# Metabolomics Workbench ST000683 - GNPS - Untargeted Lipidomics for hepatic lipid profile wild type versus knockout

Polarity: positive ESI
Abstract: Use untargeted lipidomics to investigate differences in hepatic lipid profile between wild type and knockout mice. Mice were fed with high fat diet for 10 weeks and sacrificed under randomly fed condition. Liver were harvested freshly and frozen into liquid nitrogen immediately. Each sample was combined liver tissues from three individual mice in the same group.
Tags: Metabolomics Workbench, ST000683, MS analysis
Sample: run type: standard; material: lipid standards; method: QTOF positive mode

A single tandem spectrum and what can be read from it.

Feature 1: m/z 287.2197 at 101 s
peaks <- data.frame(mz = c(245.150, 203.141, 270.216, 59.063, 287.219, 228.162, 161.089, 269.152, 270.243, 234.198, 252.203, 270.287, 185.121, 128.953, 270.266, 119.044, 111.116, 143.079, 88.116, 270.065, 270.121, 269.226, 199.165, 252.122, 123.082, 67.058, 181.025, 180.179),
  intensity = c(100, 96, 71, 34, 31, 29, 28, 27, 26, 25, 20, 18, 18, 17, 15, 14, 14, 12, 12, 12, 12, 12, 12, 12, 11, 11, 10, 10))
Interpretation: Low-mass fragments fit 111.116 C8H15+.
